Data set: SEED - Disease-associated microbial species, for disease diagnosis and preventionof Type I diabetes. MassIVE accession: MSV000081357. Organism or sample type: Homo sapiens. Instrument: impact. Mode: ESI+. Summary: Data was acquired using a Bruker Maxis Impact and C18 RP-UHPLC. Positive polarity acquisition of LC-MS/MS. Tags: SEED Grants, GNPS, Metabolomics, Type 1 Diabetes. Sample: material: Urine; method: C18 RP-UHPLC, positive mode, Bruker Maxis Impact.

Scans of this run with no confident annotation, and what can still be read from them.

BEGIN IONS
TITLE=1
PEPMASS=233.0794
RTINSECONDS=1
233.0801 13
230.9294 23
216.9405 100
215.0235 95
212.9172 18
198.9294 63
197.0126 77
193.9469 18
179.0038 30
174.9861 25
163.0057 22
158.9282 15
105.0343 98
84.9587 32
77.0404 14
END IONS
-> Reads as inorganic or metal-containing ion. A better scan would help confirm this. (p = 0.76)

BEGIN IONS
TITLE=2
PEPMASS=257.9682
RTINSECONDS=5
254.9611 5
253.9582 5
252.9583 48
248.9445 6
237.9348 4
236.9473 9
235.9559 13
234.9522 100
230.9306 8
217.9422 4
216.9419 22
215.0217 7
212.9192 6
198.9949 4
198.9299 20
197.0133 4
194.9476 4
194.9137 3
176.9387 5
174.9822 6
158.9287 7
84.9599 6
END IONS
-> Reads as inorganic or metal-containing ion. (p = 0.80)

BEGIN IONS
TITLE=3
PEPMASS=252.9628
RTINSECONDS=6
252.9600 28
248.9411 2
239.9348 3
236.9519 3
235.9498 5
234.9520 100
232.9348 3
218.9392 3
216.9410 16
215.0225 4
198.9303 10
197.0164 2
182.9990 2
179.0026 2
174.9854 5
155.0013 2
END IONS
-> Reads as inorganic or metal-containing ion. (p = 0.80)

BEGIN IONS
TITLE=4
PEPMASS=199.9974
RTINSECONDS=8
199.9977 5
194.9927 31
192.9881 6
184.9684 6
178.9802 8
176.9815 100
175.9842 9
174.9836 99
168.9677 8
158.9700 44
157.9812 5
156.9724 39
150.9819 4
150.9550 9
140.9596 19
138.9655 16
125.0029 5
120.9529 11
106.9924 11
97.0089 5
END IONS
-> Reads as inorganic or metal-containing ion. (p = 0.80)

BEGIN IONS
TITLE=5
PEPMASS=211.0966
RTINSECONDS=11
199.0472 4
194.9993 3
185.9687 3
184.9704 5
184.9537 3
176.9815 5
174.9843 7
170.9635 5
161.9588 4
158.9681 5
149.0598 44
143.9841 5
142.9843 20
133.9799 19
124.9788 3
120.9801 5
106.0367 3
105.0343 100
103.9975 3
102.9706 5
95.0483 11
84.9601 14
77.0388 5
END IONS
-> Tentatively 2-(2-Hydroxyethoxy)ethyl benzoate, O=C(OCCOCCO)c1ccccc1 (C11H14O4, [M+H]+). Likely class: Benzene and substituted derivatives. A better scan would help confirm this. (p = 0.68).
Ranked candidates for C11H14O4 [M+H]+: 2-(2-Hydroxyethoxy)ethyl benzoate, O=C(OCCOCCO)c1ccccc1 (0.68); not listed (0.32)
Fragment ions: m/z 77.0388 C6H5+; m/z 95.0483 C6H7O+; m/z 105.0343 C7H5O+; m/z 149.0598 C9H9O2+ (C2H6O2 lost)

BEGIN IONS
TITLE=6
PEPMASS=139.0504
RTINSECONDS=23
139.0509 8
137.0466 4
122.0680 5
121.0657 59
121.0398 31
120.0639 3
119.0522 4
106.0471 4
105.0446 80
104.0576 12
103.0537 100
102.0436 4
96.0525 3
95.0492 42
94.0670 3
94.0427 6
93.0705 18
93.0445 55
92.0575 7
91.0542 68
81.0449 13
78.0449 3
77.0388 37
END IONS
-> Ion formula C6H7N2O2+; adduct and structure open. Possibly formed in the source.

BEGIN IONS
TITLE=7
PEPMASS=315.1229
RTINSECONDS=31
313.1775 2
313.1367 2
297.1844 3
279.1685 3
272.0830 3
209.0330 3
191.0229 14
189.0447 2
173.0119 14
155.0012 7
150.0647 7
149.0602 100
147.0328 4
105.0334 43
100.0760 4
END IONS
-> Likely Diethylene glycol dibenzoate, O=C(OCCOCCOC(=O)c1ccccc1)c1ccccc1 (C18H18O5, [M+H]+). (p = 0.82).
Ranked candidates for C18H18O5 [M+H]+: Diethylene glycol dibenzoate, O=C(OCCOCCOC(=O)c1ccccc1)c1ccccc1 (0.82); not listed (0.18)
Fragment ions: m/z 105.0334 C7H5O+ benzoyl; m/z 149.0602 C9H9O2+

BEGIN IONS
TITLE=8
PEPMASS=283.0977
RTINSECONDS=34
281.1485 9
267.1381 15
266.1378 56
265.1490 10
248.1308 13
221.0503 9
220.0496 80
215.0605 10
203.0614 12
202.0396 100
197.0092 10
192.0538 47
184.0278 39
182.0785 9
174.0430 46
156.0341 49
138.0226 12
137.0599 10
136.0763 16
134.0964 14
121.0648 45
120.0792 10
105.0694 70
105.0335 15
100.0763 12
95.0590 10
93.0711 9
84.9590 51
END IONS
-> By mass alone: 93.0711 C7H9+. No formula scored well. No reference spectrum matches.

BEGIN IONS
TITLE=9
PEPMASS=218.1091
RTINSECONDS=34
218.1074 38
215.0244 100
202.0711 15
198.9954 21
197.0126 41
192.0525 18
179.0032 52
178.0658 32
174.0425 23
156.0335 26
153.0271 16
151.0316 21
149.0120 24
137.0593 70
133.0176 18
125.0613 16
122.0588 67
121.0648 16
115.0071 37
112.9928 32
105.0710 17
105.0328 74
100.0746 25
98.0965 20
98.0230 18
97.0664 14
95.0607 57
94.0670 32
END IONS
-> By mass alone: 94.0670 C6H8N+. No formula scored well. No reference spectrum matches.

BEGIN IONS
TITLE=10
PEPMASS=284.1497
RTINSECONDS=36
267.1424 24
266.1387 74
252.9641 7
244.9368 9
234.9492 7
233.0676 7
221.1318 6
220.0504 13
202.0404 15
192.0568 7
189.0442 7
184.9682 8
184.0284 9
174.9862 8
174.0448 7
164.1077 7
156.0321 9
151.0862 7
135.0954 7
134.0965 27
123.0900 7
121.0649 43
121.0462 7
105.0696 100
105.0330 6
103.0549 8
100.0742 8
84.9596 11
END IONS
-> Ion C14H22NO5+, likely [M+H]+ of C14H21NO5; structure open. (p = 0.86).
Ranked candidates for C14H21NO5 [M+H]+: 3,4,5,6-tetrahydroxy-2-(2-phenylethylamino)hexanal, O=CC(NCCc1ccccc1)C(O)C(O)C(O)CO (0.23); not listed (0.77)
Fragment ions: m/z 100.0742 C5H10NO+; m/z 103.0549 C8H7+; m/z 105.0330 C7H5O+; m/z 105.0696 C8H9+; m/z 121.0649 C8H9O+; m/z 134.0965 C9H12N+; m/z 164.1077 C10H14NO+; m/z 266.1387 C14H20NO4+ (H2O lost)

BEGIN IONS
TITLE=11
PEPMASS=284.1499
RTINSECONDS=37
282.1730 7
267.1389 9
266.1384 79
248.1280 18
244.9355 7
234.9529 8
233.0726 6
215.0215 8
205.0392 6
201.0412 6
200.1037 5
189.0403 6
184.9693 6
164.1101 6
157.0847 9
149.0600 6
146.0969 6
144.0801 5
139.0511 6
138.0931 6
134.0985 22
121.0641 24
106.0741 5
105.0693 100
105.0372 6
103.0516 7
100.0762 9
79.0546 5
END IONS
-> [M+H]+ of C14H21NO5; a weak lead is 3,4,5,6-tetrahydroxy-2-(2-phenylethylamino)hexanal, O=CC(NCCc1ccccc1)C(O)C(O)C(O)CO or something close to it. (p = 0.58).
Ranked candidates for C14H21NO5 [M+H]+: 3,4,5,6-tetrahydroxy-2-(2-phenylethylamino)hexanal, O=CC(NCCc1ccccc1)C(O)C(O)C(O)CO (0.45); not listed (0.55)
Fragment ions: m/z 79.0546 C6H7+; m/z 100.0762 C5H10NO+; m/z 105.0693 C8H9+; m/z 121.0641 C8H9O+; m/z 134.0985 C9H12N+; m/z 138.0931 C8H12NO+; m/z 144.0801 C10H10N+; m/z 146.0969 C10H12N+; m/z 149.0600 C9H9O2+; m/z 157.0847 C8H13O3+; m/z 248.1280 C14H18NO3+ (2 H2O lost); m/z 266.1384 C14H20NO4+ (H2O lost)

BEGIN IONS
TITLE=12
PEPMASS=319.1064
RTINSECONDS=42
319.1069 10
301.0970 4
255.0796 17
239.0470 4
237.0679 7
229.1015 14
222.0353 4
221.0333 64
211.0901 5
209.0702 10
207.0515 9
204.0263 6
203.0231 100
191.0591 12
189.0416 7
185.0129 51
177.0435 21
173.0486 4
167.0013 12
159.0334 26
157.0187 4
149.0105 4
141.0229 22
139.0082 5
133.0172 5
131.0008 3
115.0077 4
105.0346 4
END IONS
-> Ranked ion formulas (unconfirmed): C16H16FN2O4+ (100% of fragment height); C11H19N4O5S+ (97% of fragment height). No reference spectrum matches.

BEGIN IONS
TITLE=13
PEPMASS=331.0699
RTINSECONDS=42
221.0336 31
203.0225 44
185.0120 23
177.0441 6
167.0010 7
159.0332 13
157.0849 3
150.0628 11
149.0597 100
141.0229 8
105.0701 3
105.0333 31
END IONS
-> Neutral losses: C6H10O4 to 185.0120. Ranked ion formulas (unconfirmed): C12H16N2O7P+ (100% of fragment height). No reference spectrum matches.

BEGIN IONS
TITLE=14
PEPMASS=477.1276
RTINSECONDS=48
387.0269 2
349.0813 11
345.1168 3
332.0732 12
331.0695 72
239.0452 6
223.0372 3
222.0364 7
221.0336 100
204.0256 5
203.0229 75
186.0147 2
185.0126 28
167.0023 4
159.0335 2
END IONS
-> Reads as metal adduct ion. (p = 0.73)

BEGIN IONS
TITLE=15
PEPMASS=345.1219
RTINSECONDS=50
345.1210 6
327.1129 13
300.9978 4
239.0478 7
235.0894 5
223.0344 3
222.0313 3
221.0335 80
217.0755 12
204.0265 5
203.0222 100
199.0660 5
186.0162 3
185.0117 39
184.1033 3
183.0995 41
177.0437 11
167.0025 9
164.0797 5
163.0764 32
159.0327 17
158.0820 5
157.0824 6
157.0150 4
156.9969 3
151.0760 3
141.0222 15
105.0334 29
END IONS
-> Neutral losses: H2O to 327.1129. Ranked ion formulas (unconfirmed): C14H22N2O6P+ (92% of fragment height). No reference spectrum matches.

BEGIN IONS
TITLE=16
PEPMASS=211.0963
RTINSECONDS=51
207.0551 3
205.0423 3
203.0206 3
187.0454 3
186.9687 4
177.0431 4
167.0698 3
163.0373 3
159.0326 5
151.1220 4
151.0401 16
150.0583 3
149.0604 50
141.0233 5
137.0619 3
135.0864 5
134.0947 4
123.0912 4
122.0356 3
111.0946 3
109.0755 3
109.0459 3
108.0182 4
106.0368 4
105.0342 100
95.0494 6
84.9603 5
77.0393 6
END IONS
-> Tentatively 2-(2-Hydroxyethoxy)ethyl benzoate, O=C(OCCOCCO)c1ccccc1 (C11H14O4, [M+H]+). Likely class: Benzene and substituted derivatives. (p = 0.54).
Ranked candidates for C11H14O4 [M+H]+: 2-(2-Hydroxyethoxy)ethyl benzoate, O=C(OCCOCCO)c1ccccc1 (0.54); not listed (0.46)
Fragment ions: m/z 77.0393 C6H5+; m/z 95.0494 C6H7O+; m/z 105.0342 C7H5O+; m/z 149.0604 C9H9O2+ (C2H6O2 lost); m/z 151.0401 C8H7O3+ (C3H8O lost)

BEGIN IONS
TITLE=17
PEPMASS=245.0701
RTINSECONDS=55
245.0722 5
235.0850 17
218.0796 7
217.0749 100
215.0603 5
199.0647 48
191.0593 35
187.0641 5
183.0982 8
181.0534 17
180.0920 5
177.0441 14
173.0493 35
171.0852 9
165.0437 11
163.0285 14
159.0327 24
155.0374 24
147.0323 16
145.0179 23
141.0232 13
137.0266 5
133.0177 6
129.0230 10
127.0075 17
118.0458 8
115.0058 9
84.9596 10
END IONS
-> Reads as metal adduct ion. A better scan would help confirm this. (p = 0.83)

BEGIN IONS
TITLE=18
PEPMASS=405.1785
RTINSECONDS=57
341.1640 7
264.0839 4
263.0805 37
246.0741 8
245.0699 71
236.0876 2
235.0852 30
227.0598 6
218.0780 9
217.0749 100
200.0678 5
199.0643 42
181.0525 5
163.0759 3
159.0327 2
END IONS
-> Ranked ion formulas (unconfirmed): C19H25N4O6+ (100% of fragment height). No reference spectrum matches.

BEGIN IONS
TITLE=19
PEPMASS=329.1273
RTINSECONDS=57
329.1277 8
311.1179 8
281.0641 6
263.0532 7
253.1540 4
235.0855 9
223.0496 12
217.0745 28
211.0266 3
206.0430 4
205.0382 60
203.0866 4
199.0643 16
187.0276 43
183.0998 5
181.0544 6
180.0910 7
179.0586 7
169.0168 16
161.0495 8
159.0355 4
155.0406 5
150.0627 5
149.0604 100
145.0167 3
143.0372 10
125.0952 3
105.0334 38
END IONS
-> Ranked ion formulas (unconfirmed): C13H21N4O4S+ (94% of fragment height). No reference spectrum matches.
